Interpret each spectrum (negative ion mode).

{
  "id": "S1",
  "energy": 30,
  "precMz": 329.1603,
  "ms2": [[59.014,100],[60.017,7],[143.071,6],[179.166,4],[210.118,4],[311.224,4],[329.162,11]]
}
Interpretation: Best ion formula, uncertain: C16H25O7-. This ion alone may not settle the call. Confidence 0.78. The spectrum may be mixed. Eluted at 2.1 min.
Assigned peaks: 329.162 C16H25O7- precursor; 143.071 C7H11O3-; 59.014 C2H3O2-

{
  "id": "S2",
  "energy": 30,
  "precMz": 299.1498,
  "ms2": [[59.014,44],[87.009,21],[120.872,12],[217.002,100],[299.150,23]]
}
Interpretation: Best ion formula, uncertain: C15H23O6-. This ion alone may not settle the call. The spectrum may be mixed. Eluted at 2.1 min.

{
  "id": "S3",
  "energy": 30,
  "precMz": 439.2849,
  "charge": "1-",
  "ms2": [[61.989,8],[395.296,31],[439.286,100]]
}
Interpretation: Best ion formula, uncertain: C28H39O4-. A better scan would help confirm this. Confidence 0.89. Eluted at 2.1 min.
Assigned peaks: 439.286 C28H39O4- precursor; 395.296 C27H39O2- (CO2 lost)

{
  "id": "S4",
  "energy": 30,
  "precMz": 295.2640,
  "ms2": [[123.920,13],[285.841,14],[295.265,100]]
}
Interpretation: Ion formula C19H35O2-; adduct and structure open. A better scan would help confirm this. The spectrum may be mixed. Eluted at 2.1 min.

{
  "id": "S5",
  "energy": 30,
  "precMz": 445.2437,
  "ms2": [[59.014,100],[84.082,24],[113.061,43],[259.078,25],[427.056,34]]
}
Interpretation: Best ion formula, uncertain: C22H37O9-. A better scan would help confirm this. Confidence 0.74. The spectrum may be mixed. Eluted at 2.1 min.
Assigned peaks: 113.061 C6H9O2-; 59.014 C2H3O2-

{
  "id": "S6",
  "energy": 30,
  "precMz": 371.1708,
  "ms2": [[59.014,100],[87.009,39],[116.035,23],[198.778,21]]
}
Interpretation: Best ion formula, uncertain: C18H27O8-. Confidence 0.85. The spectrum may be mixed. Eluted at 2.1 min.
Assigned peaks: 87.009 C3H3O3-; 59.014 C2H3O2-

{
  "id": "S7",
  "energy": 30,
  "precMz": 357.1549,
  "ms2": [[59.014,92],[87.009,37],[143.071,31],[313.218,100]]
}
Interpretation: Best ion formula, uncertain: C17H25O8-. Confidence 0.64. The spectrum may be mixed. Eluted at 2.1 min.
Assigned peaks: 143.071 C7H11O3-; 87.009 C3H3O3-; 59.014 C2H3O2-

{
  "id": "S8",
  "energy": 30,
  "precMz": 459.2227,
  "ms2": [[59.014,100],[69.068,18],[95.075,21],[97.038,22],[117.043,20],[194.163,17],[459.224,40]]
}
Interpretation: Best ion formula, uncertain: C22H35O10-. A better scan would help confirm this. Confidence 0.85. The spectrum may be mixed. Eluted at 2.1 min.
Assigned peaks: 459.224 C22H35O10- precursor; 59.014 C2H3O2-

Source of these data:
Source: Caenorhabditis elegans
Instrument: Thermo Orbitrap ID-X Tribrid
Time: day 1 adult
Medium: NGM plates with OP50, 51 mM NaCl
Method: negative mode lipidomics, C18
Material: whole worms (day 1 adults)
Genotype: osm-8(dr170) mutant
Sample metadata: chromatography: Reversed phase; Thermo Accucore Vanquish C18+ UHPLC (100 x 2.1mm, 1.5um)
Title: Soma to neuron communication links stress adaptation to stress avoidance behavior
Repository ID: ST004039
